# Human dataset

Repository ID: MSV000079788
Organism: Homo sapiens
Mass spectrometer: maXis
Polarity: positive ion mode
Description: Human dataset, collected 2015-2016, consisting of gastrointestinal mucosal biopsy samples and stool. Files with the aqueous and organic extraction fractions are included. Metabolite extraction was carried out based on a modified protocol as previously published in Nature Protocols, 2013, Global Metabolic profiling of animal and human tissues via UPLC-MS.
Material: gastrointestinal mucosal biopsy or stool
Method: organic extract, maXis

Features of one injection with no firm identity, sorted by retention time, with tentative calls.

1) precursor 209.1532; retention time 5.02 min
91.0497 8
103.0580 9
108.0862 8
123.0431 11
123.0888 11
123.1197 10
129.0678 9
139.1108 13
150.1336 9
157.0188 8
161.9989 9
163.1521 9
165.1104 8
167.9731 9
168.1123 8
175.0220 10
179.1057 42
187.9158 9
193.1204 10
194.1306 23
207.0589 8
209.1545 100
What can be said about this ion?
Tentative composition C13H21O2+.

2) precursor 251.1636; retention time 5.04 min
81.9248 4
115.9627 5
121.0272 7
136.0803 3
139.0387 42 C7H7O3+ (C8H16 lost)
140.0420 9
149.0612 3
161.0624 5
161.0941 3
163.1089 5
174.1087 4
177.0902 19 C11H13O2+ (C4H10O lost)
178.0941 6
195.0506 3
195.1008 100 C11H15O3+ (C4H8 lost)
196.1016 19
197.1075 4
201.8916 4
217.1222 6 C14H17O2+ (CH6O lost)
233.1533 15 C15H21O2+ (H2O lost)
234.1586 3
251.1653 18 C15H23O3+ (precursor)
What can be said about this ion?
Ion C15H23O3+, likely [M+H]+ of C15H22O3; structure open. A better scan would help confirm this. (p = 0.76)

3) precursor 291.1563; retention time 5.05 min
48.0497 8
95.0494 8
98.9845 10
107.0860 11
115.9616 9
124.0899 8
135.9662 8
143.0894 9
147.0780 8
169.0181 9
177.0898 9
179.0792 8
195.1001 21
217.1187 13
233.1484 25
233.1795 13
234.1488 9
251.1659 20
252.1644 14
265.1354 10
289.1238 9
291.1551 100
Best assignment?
Tentative composition C15H24NaO4+. A better scan would help confirm this.

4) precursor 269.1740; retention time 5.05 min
95.0852 19 C7H11+ (C8H14O4 lost)
105.0703 21 C8H9+ (C7H16O4 lost)
107.0860 38 C8H11+ (C7H14O4 lost)
108.0881 19
109.1019 49 C8H13+ (C7H12O4 lost)
111.0801 39 C7H11O+ (C8H14O3 lost)
119.0854 16 C9H11+ (C6H14O4 lost)
123.0819 21
125.0947 43
133.0996 28
135.0819 41
137.0955 58 C9H13O+ (C6H12O3 lost)
139.0752 64 C8H11O2+ (C7H14O2 lost)
149.1331 87 C11H17+ (C4H8O4 lost)
151.1492 100
152.1499 17
167.1433 61 C11H19O+ (C4H6O3 lost)
177.1270 18 C12H17O+ (C3H8O3 lost)
191.1446 19
195.1077 17
195.1371 93 C12H19O2+ (C3H6O2 lost)
196.1403 20
Annotation?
Composition C15H25O4+; not identified further. (p = 0.99)

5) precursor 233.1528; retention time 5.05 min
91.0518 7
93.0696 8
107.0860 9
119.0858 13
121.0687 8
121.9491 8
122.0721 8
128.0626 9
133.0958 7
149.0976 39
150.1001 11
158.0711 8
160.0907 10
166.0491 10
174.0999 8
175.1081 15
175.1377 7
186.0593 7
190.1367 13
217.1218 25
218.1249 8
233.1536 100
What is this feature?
Composition C15H21O2+; not identified further.

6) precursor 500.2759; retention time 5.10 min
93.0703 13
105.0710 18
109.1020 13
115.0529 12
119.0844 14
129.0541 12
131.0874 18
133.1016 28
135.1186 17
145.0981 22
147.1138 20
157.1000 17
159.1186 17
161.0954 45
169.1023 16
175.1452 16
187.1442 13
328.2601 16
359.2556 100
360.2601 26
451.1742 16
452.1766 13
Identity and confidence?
Tentative composition C25H43NO7P+. A better scan would help confirm this.

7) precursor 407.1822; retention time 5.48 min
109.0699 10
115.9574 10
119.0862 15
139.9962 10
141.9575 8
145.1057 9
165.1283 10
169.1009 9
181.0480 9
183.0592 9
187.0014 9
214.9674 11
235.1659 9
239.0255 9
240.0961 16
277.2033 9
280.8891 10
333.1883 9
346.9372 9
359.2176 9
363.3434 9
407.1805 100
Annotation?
Tentative composition C23H28NaO5+.

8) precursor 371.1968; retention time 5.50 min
91.0583 5
98.9901 8
130.9717 4
173.9324 4
175.0148 100 C6H8O4P+ (C13H24O lost)
176.0213 6
187.0149 7 C7H8O4P+ (C12H24O lost)
193.0250 7 C6H10O5P+ (C13H22 lost)
231.0789 10 C10H16O4P+ (C9H16O lost)
237.7978 4
247.9311 4
253.0737 3
259.0716 18
260.0751 7
270.9855 4
277.9319 4
298.9812 6
301.1180 4
315.1340 30 C15H24O5P+ (C4H8 lost)
316.1371 7
322.0461 4
334.9468 3
Identity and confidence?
Tentative composition C19H32O5P+. A better scan would help confirm this. (p = 0.74)

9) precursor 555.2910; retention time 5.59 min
98.9852 12
99.0439 6 C5H7O2+
109.1021 8 C8H13+
125.0950 6
137.0787 6
139.1484 8 C10H19+
140.0673 14
146.0193 7
155.0104 100 C3H8O5P+
184.0676 10
232.1245 7
239.2316 9
252.9440 6
298.0641 7
313.2725 31 C19H37O3+
314.2751 7
317.0595 11
319.3193 7
325.0852 7
343.1800 7
434.8035 8
489.1489 7
Which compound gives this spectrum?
A weak lead: LPI 16:0, C25H49O12P, [M+H-H2O]+. A better scan would help confirm this. (p = 0.69)

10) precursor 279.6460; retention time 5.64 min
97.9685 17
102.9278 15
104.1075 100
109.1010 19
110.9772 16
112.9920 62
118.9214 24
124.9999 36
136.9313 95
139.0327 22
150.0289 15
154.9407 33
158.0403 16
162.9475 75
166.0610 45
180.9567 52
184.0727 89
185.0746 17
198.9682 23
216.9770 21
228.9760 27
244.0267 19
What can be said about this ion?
No formula scored well. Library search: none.

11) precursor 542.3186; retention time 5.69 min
104.1064 27 C5H14NO+
124.9990 13 C2H6O4P+
184.0737 100 C5H15NO4P+
184.1018 3
185.0765 7
483.2467 5
526.3307 6
Which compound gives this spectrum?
Likely the lipid LPC 20:5 (C28H48NO7P, [M+H]+). (p = 0.78)

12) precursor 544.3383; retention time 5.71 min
104.1066 27 C5H14NO+
124.9994 11 C2H6O4P+
184.0729 100 C5H15NO4P+
185.0748 8
258.1078 6
526.3296 4
544.3351 14 C28H51NO7P+ (precursor)
Annotation?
Likely the lipid LPC 20:4 (C28H50NO7P, [M+H]+). (p = 0.86)

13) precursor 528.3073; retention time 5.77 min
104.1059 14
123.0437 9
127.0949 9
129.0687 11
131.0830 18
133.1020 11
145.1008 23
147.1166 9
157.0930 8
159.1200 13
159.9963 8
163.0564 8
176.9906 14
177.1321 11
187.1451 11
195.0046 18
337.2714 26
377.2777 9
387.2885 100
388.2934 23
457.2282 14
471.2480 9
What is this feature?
Tentative composition C27H47NO7P+.

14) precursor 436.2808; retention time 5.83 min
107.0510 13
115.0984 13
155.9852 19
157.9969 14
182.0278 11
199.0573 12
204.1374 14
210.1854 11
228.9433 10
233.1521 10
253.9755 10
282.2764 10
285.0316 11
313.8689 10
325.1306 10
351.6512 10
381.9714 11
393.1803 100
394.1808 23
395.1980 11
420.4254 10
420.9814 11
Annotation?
Tentative composition C21H43NO6P+. A better scan would help confirm this. Some main peaks are unassigned, so the spectrum may be mixed.

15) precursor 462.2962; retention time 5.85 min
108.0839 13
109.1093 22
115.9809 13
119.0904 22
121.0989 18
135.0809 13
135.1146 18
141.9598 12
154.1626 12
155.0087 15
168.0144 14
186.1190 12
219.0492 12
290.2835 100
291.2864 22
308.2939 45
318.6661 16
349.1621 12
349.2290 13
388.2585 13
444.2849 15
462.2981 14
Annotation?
Tentative composition C23H45NO6P+. A better scan would help confirm this.

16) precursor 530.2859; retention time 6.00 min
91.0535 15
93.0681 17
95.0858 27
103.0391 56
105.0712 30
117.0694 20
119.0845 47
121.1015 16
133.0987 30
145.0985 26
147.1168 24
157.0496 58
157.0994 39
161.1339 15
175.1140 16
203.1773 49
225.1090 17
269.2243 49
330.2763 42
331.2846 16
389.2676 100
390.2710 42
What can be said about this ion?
Tentative composition C26H45NO8P+. A better scan would help confirm this.

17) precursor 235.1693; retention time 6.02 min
95.0490 4 C6H7O+ (C9H16O lost)
123.0414 9
135.0793 4
163.0749 6 C10H11O2+ (C5H12 lost)
177.0959 4
179.1062 100 C11H15O2+ (C4H8 lost)
180.1103 13
191.1078 4
203.1062 3
219.1377 10 C14H19O2+ (CH4 lost)
235.1694 99 C15H23O2+ (precursor)
What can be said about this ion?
Ion C15H23O2+, likely [M+H]+ of C15H22O2; structure open. A better scan would help confirm this. (p = 0.89)

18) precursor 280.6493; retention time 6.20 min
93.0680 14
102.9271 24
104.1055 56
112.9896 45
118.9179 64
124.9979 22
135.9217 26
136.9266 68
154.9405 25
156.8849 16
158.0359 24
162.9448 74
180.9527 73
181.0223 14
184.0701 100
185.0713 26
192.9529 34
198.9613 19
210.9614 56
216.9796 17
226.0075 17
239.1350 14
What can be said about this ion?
Reads as inorganic or metal-containing ion. (p = 0.80)

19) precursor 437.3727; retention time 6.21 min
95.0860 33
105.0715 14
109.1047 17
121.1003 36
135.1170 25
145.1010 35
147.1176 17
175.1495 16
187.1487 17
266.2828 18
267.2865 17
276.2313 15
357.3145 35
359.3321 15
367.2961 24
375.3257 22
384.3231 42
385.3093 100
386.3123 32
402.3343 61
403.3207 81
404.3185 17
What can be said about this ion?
Small ions: 147.1176 C11H15+, 145.1010 C11H13+, 135.1170 C10H15+, 95.0860 C7H11+. No formula scored well. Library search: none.

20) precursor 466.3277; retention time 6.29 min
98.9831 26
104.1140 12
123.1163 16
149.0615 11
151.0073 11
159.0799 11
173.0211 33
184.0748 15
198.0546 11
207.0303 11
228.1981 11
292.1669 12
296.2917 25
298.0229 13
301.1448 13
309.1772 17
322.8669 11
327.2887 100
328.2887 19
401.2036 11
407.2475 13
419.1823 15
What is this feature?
Tentative composition C23H49NO6P+.

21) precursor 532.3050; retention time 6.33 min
93.0695 10 C7H9+
104.1078 29 C5H14NO+
107.0860 13 C8H11+
120.0926 10 C9H12+•
133.0977 10
136.9949 11
146.9812 30
153.1296 10
163.1517 11
264.2816 10
271.2438 10
277.9053 11
327.2837 23
389.3008 15
391.2834 36 C24H39O4+ (C2H8NO4P lost)
392.2866 21
396.7818 11
399.7888 11
471.2769 26 C24H42NO6P+•
473.2641 100 C24H42O7P+ (C2H5NO lost)
473.3656 10
474.2668 16
Identity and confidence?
Tentative composition C26H47NO8P+. A better scan would help confirm this. (p = 0.69)

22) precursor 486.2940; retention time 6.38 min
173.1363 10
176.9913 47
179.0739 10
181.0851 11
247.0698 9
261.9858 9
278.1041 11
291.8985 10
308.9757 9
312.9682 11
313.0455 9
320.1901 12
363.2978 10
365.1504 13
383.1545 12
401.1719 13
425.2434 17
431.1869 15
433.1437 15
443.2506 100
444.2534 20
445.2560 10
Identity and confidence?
Composition C23H46NNaO6P+; not identified further. A better scan would help confirm this.
